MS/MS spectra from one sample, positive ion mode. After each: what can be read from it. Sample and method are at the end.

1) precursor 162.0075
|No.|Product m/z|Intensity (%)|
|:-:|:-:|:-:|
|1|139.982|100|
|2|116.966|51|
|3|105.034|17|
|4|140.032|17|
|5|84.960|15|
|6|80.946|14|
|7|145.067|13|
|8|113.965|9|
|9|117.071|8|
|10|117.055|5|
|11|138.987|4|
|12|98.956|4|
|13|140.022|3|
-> Reads as inorganic or metal-containing ion. Estimated probability 0.80. Eluted at 3.7 min.

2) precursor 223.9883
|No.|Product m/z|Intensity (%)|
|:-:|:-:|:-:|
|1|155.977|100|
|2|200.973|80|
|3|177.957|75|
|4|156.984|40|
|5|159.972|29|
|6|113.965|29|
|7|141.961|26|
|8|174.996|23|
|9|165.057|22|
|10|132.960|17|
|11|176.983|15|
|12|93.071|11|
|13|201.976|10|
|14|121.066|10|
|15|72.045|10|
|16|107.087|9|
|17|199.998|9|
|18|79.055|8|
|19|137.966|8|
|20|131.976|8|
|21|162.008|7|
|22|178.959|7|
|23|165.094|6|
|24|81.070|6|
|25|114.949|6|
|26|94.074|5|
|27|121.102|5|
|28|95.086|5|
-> Reads as inorganic or metal-containing ion. Estimated probability 0.80. Eluted at 3.5 min.

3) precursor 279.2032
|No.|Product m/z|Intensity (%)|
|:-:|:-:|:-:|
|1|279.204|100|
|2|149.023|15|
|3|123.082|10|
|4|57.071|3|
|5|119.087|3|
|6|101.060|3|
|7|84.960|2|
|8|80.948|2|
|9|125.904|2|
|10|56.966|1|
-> Composition C14H28N2NaO2+; not identified further. This ion alone may not settle the call. Eluted at 3.6 min.

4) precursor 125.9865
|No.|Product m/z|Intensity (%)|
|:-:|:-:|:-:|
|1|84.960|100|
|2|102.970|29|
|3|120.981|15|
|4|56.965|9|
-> Reads as calcium adduct ion (CaC3H4NO2+). Estimated probability 0.65. Eluted at 4.0 min.

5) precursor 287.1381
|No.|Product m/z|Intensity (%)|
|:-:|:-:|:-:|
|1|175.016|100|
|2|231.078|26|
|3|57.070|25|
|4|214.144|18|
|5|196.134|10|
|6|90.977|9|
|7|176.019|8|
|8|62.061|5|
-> Small ions: 62.061 C2H8NO+, 57.070 C4H9+. Eluted at 4.0 min.

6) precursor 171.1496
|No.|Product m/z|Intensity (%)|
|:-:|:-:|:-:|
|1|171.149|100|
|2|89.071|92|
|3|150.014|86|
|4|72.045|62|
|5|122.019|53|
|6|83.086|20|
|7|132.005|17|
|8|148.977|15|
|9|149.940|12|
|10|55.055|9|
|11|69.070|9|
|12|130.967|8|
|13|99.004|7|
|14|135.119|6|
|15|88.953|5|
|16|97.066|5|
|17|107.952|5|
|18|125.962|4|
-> Tentatively 3-Cyclohexyl-1,1-dimethylurea, CN(C)C(=O)NC1CCCCC1 (C9H18N2O, [M+H]+). Eluted at 3.6 min.

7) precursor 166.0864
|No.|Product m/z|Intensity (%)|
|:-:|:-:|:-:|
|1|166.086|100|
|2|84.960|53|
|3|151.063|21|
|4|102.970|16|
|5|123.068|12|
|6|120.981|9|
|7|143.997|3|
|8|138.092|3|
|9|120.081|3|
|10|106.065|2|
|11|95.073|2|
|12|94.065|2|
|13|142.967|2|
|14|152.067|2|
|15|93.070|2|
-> Ion C9H12NO2+, likely [M+H]+ of C9H11NO2; structure open. Eluted at 3.5 min.

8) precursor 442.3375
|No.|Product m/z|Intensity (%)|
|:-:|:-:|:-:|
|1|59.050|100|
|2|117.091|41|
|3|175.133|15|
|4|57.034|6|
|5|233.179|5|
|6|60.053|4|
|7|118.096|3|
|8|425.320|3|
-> [M+NH4]+ of C21H44O8, probably PPG (7), CC(O)COC(C)COC(C)COC(C)COC(C)COC(C)COC(C)CO. Estimated probability 0.85. Eluted at 3.6 min.
Peak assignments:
  57.034 = C3H5O+
  59.050 = C3H7O+
  117.091 = C6H13O2+
  175.133 = C9H19O3+
Chance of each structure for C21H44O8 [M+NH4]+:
  85% PPG (7), CC(O)COC(C)COC(C)COC(C)COC(C)COC(C)COC(C)CO
  3% CC(O)COCC(C)OCC(C)OCC(C)OCC(C)OCC(C)OCC(C)O
  12% not listed

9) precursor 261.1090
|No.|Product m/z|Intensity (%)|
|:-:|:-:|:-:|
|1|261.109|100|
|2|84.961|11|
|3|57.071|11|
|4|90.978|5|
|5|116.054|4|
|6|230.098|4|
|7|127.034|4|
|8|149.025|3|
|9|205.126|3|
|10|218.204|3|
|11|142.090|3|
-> Tentative composition C13H18NaO4+. This ion alone may not settle the call. Eluted at 3.8 min.

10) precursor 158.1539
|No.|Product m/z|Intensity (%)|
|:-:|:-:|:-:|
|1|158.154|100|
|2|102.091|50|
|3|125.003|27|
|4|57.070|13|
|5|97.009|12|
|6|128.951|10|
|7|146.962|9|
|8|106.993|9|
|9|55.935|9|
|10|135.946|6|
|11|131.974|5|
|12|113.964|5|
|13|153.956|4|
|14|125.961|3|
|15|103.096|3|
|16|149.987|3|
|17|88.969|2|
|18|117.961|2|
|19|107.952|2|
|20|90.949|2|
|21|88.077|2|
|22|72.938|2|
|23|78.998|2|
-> Ion C9H20NO+, likely [M+H]+ of C9H19NO; structure open. Eluted at 4.1 min.

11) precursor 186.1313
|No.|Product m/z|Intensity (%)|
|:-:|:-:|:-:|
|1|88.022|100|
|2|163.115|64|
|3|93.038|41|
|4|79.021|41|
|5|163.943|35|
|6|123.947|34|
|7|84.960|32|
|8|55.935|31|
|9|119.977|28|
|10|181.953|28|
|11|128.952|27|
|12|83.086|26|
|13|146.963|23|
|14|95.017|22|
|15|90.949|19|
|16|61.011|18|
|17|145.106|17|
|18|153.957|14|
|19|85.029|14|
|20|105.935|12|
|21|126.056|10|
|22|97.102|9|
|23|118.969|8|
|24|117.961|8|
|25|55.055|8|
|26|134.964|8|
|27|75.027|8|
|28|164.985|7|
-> Tentative composition C10H20NS+. Some main peaks are unassigned, so the spectrum may be mixed. Eluted at 3.7 min.

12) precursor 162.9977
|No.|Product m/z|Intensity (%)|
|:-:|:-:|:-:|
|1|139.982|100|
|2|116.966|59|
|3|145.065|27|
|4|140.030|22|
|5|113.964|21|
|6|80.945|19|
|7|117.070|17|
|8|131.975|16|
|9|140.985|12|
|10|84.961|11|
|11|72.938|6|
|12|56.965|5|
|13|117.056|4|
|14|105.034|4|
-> Reads as inorganic or metal-containing ion. This scan alone may not settle the call. Estimated probability 0.78. Eluted at 3.6 min.

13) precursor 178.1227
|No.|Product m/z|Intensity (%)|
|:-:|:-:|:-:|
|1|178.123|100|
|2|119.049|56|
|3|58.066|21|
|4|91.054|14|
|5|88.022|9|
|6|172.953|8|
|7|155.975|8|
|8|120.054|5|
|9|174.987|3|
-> Ion C11H16NO+, likely [M+H]+ of C11H15NO; structure open. This scan alone may not settle the call. Estimated probability 0.86. Eluted at 3.5 min.
Peak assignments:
  58.066 = C3H8N+ (C8H8O lost)
  91.054 = C7H7+ (C4H9NO lost)
  119.049 = C8H7O+ (C3H9N lost)
  178.123 = precursor

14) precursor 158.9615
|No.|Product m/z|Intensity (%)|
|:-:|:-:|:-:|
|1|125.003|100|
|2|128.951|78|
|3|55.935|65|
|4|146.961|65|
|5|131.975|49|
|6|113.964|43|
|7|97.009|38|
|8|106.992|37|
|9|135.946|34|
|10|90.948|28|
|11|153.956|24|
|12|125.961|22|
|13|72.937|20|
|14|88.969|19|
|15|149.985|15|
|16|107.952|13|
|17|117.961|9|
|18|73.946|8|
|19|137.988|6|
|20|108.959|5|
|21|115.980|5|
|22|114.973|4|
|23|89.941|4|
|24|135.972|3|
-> Reads as inorganic or metal-containing ion. Estimated probability 0.80. Eluted at 3.7 min.

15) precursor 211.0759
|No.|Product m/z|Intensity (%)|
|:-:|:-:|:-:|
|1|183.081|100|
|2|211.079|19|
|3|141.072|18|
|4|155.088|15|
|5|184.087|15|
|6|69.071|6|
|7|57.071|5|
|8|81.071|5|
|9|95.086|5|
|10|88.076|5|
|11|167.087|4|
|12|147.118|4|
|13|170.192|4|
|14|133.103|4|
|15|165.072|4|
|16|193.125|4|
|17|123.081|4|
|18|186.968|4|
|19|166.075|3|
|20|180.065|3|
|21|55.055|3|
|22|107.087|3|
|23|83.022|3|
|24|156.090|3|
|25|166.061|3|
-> Tentative composition C14H11O2+. This spectrum alone may not be enough to confirm it. Estimated probability 0.84. Eluted at 3.7 min.
Peak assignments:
  183.081 = C13H11O+ (CO lost)

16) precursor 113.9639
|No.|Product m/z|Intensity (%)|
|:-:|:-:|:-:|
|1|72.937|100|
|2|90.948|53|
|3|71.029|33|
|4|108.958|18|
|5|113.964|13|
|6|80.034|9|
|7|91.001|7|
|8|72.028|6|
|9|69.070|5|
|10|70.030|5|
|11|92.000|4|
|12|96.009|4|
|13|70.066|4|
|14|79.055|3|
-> Reads as iron adduct ion (FeC2H4NO+). Estimated probability 0.97. Eluted at 4.0 min.

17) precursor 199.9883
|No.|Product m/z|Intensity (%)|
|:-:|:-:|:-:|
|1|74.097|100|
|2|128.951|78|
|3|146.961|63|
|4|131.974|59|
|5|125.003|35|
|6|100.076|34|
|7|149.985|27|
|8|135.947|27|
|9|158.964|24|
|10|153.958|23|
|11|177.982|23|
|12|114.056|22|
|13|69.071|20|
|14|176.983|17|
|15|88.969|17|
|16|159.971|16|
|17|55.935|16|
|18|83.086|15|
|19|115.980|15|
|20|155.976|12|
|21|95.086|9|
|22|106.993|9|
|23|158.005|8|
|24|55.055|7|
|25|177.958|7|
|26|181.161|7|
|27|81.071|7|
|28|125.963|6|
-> Reads as inorganic or metal-containing ion. Estimated probability 0.80. Eluted at 3.7 min.

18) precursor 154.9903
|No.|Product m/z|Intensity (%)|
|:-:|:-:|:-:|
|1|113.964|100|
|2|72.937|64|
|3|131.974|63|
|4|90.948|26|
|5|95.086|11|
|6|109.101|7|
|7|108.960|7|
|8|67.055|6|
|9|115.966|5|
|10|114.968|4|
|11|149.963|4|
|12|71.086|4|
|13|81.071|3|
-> Reads as inorganic or metal-containing ion. Estimated probability 0.80. Eluted at 3.5 min.

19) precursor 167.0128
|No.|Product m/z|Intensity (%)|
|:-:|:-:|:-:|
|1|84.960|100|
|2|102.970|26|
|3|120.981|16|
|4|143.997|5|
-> Reads as inorganic or metal-containing ion. Estimated probability 0.80. Eluted at 3.6 min.

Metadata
Sample origin: Mus musculus
Acquired on: Q-Exactive
Preparation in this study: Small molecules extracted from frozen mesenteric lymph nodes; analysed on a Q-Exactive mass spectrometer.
Material: mesenteric lymph node
Treatment: IHH exposure in chamber
Time: 6 weeks
Medium: high-fat diet
Latitude and longitude as deposited: 32.84 N, 117.26 W
Genotype: LDLR knockout
Data set: Mouse Mesenteric Lymph Node Metabolites
Tags: Mouse, Lymph Node
